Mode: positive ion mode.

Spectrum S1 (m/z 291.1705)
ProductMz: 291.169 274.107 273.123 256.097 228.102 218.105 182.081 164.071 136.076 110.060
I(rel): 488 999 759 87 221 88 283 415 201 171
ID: By mass alone: 136.076 C8H10NO+, 110.060 C6H8NO+. Often a marker: 136.076 (tyrosine immonium); isomers are possible. RT 3.1 min.

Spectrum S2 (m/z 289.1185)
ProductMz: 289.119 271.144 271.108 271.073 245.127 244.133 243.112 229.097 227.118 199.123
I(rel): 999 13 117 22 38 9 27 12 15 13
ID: C15H17N2O4+; most likely C15H16N2O4 as [M+H]+. No structure assigned. RT 2.9 min.
Candidates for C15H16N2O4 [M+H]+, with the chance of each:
- Apaziquone, Cn1c(C=CCO)c(CO)c2c1C(=O)C=C(N1CC1)C2=O: 0.27
- CC1=NC(=Cc2[nH]c(C)c(C(=O)O)c2C)C(C)=C1C(=O)O: 0.04
- none of these: 0.69
Peak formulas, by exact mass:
- 289.119 C15H17N2O4+ precursor
- 271.108 C15H15N2O3+ loss of H2O
- 245.127 C14H17N2O2+ loss of CO2
- 243.112 C14H15N2O2+ loss of CH2O2
- 229.097 C13H13N2O2+ loss of C2H4O2
- 227.118 C14H15N2O+ loss of CH2O3
- 199.123 C13H15N2+ loss of C2H2O4

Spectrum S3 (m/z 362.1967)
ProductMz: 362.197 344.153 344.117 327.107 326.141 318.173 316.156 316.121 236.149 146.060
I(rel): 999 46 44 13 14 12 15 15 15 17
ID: Unknown. RT 3.0 min.

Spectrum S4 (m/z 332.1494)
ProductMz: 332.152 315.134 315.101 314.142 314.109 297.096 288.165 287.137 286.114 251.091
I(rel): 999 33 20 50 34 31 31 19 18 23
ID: No confident match or formula. RT 3.0 min.

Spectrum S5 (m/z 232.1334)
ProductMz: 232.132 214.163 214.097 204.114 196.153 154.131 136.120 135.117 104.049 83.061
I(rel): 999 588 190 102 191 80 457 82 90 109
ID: The ion is C14H18NO2+. This scan alone may not settle the call. RT 3.3 min.

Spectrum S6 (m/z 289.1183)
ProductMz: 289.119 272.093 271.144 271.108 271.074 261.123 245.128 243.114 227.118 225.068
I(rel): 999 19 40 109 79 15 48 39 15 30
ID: C15H17N2O4+; most likely C15H16N2O4 as [M+H]+. No structure assigned. RT 3.4 min.

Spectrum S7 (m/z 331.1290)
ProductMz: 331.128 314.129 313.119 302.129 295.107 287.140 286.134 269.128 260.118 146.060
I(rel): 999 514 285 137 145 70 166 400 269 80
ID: Tentative composition C17H19N2O5+. This scan alone may not settle the call. RT 3.0 min.

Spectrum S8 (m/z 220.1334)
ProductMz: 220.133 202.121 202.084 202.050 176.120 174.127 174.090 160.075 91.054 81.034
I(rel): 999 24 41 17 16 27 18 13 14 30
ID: The ion is C13H18NO2+. RT 2.8 min.
Candidates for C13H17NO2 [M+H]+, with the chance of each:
- alminoprofen, C=C(C)CNc1ccc(C(C)C(=O)O)cc1: 0.07
- Dihydrosecurinine, O=C1CC2=CCC3CC2(O1)C1CCCCN31: 0.05
- none of these: 0.88
Peak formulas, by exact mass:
- 220.133 C13H18NO2+ precursor
- 176.120 C12H16O+•
- 174.127 C12H16N+ loss of CH2O2
- 160.075 C10H10NO+ loss of C3H8O
- 91.054 C7H7+
- 81.034 C5H5O+

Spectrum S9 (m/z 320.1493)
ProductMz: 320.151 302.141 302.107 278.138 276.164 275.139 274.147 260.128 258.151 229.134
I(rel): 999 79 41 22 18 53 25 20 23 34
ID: Tentative composition C17H22NO5+. This scan alone may not settle the call. RT 2.9 min.

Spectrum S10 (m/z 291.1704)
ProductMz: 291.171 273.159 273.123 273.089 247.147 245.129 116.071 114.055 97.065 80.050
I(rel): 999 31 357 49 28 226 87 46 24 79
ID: C16H23N2O3+; most likely C16H22N2O3 as [M+H]+. No structure assigned. RT 3.5 min.
Peak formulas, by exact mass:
- 291.171 C16H23N2O3+ precursor
- 273.159 C16H21N2O2+ loss of H2O
- 245.129 C14H17N2O2+ loss of C2H6O
- 116.071 C5H10NO2+
- 114.055 C5H8NO2+
- 97.065 C6H9O+
- 80.050 C5H6N+

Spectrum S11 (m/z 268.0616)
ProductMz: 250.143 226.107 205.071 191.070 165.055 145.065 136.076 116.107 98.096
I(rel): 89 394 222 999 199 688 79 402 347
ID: By mass alone: 116.107 C6H14NO+. RT 3.4 min.

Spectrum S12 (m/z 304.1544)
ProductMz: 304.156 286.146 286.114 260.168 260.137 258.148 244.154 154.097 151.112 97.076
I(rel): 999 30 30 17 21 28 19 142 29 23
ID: Precursor loses CH2O2 to 258.148. By mass alone: 154.097 C7H12N3O+, 151.112 C10H15O+, 97.076 C5H9N2+. RT 2.7 min.

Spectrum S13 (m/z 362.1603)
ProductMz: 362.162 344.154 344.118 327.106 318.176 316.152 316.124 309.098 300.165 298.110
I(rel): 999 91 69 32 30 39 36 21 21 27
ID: Not annotated. RT 3.2 min.

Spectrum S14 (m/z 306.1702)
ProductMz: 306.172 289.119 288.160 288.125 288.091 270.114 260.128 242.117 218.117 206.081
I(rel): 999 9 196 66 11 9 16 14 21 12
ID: C17H24NO4+; most likely C17H23NO4 as [M+H]+. No structure assigned. RT 3.4 min.
Peak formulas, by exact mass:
- 306.172 C17H24NO4+ precursor
- 288.160 C17H22NO3+ loss of H2O
- 260.128 C15H18NO3+ loss of C2H6O
- 242.117 C15H16NO2+ loss of C2H8O2
- 218.117 C13H16NO2+ loss of C4H8O2
- 206.081 C11H12NO3+

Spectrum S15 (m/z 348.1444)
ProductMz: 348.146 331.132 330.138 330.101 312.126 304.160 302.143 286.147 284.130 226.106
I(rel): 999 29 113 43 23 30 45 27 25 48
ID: Not annotated. RT 3.0 min.

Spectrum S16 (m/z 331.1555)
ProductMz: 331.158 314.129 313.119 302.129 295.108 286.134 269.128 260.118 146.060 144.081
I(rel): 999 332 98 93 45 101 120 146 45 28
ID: Precursor loses NH3 to 314.129, CH3NO to 286.134. By mass alone: 144.081 C10H10N+. RT 3.0 min.

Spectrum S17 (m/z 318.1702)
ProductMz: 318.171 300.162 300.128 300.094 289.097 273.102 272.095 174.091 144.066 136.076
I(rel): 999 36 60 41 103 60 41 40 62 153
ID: Tentative composition C18H24NO4+. This scan alone may not settle the call. RT 3.5 min.

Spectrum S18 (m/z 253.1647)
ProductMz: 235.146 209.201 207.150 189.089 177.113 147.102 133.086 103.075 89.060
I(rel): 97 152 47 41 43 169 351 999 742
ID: Ranked ion formulas (unconfirmed): C11H25O6+ (score 0.64, explains 50%). Top candidate: [M+H]+ of C11H24O6. Under C11H25O6+: fragments: 177.113 C8H17O4+, 147.102 C7H15O3+, 133.086 C6H13O3+, 103.075 C5H11O2+, 89.060 C4H9O2+. RT 3.3 min.

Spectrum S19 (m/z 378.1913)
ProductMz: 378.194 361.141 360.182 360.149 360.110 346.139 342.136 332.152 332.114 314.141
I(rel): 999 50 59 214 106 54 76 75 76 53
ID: Unknown. RT 3.2 min.

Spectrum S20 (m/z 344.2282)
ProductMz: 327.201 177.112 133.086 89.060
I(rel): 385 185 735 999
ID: Likely heptaethylene glycol, OCCOCCOCCOCCOCCOCCOCCO (C14H30O8, [M+NH4]+). Class: Organooxygen compounds. RT 3.3 min.
Candidates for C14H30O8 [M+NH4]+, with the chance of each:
- heptaethylene glycol, OCCOCCOCCOCCOCCOCCOCCO: 0.80
- none of these: 0.20
Peak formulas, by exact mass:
- 327.201 C14H31O8+ loss of NH3
- 177.112 C8H17O4+
- 133.086 C6H13O3+
- 89.060 C4H9O2+

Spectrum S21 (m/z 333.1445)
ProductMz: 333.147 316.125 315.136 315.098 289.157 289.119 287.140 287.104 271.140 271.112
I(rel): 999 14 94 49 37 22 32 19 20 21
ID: Unknown. RT 2.7 min.

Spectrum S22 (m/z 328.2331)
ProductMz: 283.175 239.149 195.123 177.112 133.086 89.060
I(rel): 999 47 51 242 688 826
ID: [M+NH4]+ of C14H30O7; best candidate, uncertain: CCOCCOCCOCCOCCOCCOCCO. Class: Organooxygen compounds. RT 2.9 min.
Candidates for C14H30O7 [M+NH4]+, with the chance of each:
- CCOCCOCCOCCOCCOCCOCCO: 0.62
- none of these: 0.38
Peak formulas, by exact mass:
- 283.175 C12H27O7+ loss of C2H7N
- 239.149 C10H23O6+ loss of C4H11NO
- 195.123 C8H19O5+
- 177.112 C8H17O4+
- 133.086 C6H13O3+
- 89.060 C4H9O2+

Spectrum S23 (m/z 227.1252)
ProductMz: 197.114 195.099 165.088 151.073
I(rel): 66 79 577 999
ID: Ranked ion formulas (unconfirmed): C10H20NaO4+ (score 0.09, explains 68%). RT 3.1 min.

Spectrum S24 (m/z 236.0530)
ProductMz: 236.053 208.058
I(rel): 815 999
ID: Precursor loses CO to 208.058. Ranked ion formulas (unconfirmed): C9H11NNaO5+ (score 0.24, explains 62%). RT 3.1 min.

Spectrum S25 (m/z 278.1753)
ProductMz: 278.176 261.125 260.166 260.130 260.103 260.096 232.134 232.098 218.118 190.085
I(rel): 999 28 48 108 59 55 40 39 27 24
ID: Tentative composition C16H24NO3+. RT 3.5 min.

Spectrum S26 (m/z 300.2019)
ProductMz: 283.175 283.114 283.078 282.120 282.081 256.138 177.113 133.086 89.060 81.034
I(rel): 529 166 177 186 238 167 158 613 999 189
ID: [M+NH4]+ of C12H26O7; best candidate, uncertain: Hexaethylene glycol, OCCOCCOCCOCCOCCOCCO. RT 3.0 min.
Candidates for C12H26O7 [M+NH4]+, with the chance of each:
- Hexaethylene glycol, OCCOCCOCCOCCOCCOCCO: 0.57
- none of these: 0.43
Peak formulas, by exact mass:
- 283.175 C12H27O7+ loss of NH3
- 133.086 C6H13O3+
- 89.060 C4H9O2+
- 81.034 C5H5O+

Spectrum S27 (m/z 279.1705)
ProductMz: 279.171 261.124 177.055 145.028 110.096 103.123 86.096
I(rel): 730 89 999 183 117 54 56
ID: [M+H]+ of C15H22N2O3; best candidate, uncertain: Feruloylcadaverine, COc1cc(C=CC(=O)NCCCCCN)ccc1O. Class: Cinnamic acids and derivatives. RT 3.3 min.
Candidates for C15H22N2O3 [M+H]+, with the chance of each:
- Feruloylcadaverine, COc1cc(C=CC(=O)NCCCCCN)ccc1O: 0.63
- none of these: 0.37
Peak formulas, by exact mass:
- 279.171 C15H23N2O3+ precursor
- 177.055 C10H9O3+
- 145.028 C9H5O2+
- 110.096 C7H12N+
- 103.123 C5H15N2+
- 86.096 C5H12N+

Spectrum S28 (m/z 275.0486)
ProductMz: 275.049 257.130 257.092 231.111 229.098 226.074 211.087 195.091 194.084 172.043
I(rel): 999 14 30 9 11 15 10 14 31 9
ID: Likely Ensulizole, O=S(=O)(O)c1ccc2nc(-c3ccccc3)[nH]c2c1 (C13H10N2O3S, [M+H]+). RT 3.0 min.

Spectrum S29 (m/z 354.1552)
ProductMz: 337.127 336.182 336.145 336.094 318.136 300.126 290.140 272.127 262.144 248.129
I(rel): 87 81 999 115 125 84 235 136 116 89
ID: Precursor loses H2O to 336.145, CH2O2 + H2O to 290.140. Ranked ion formulas (unconfirmed): C17H24NO7+ (score 0.79, explains 43%). Top candidate: [M+H]+ of C17H23NO7. Under C17H24NO7+: assigned ions: 336.145 C17H22NO6+, 272.127 C16H18NO3+, 262.144 C15H20NO3+, 248.129 C14H18NO3+. RT 3.2 min.

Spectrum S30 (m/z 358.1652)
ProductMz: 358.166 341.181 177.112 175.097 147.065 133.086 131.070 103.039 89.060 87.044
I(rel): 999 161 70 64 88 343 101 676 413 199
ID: Ranked ion formulas (unconfirmed): C20H24NO5+ (score 0.81, explains 82%). Under C20H24NO5+: fragment formulas: 175.097 C8H15O4+, 147.065 C6H11O4+, 131.070 C6H11O3+, 103.039 C4H7O3+, 87.044 C4H7O2+. RT 3.4 min.

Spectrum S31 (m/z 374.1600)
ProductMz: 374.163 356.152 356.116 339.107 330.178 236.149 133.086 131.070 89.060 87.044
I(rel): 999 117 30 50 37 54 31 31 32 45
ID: By mass alone: 133.086 C6H13O3+, 131.070 C6H11O3+, 89.060 C4H9O2+, 87.044 C4H7O2+. Often a marker: 133.086 (polyethylene glycol unit), 89.060 (polyethylene glycol unit); isomers are possible. RT 3.5 min.

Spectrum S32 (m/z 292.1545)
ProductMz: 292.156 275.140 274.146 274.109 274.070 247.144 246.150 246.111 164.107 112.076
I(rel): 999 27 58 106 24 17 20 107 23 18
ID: Precursor loses CH2O2 to 246.150, C2H6O to 246.111. By mass alone: 164.107 C10H14NO+, 112.076 C6H10NO+. RT 3.2 min.

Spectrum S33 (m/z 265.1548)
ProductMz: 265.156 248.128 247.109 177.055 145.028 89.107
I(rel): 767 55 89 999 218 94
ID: Likely Feruloylputrescine, COc1cc(C=CC(=O)NCCCCN)ccc1O (C14H20N2O3, [M+H]+). Class: Cinnamic acids and derivatives. RT 2.9 min.
Candidates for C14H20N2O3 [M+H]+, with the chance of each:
- Feruloylputrescine, COc1cc(C=CC(=O)NCCCCN)ccc1O: 0.74
- COc1ccc(C=CC(=O)NCCCCN)cc1O: 0.03
- none of these: 0.23
Peak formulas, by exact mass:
- 265.156 C14H21N2O3+ precursor
- 248.128 C14H18NO3+ loss of NH3
- 177.055 C10H9O3+ feruloyl acylium
- 145.028 C9H5O2+
- 89.107 C4H13N2+

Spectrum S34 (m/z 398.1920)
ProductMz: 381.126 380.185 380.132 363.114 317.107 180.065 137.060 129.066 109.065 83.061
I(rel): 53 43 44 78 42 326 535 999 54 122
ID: Ranked ion formulas (unconfirmed): C18H28N3O7+ (score 0.77, explains 53%). Top candidate: [M+H]+ of C18H27N3O7. Under C18H28N3O7+: peaks explained: 180.065 C9H10NO3+, 137.060 C8H9O2+, 129.066 C5H9N2O2+, 109.065 C7H9O+, 83.061 C4H7N2+. RT 2.8 min.

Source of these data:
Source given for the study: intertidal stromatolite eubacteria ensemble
Instrument: Q Exactive
Run details: site: S1; material: pool water (dissolved organic matter); method: C18 reverse phase, positive ESI, Q Exactive; extract: methanol (100%); setting: stromatolite barrage pool
Data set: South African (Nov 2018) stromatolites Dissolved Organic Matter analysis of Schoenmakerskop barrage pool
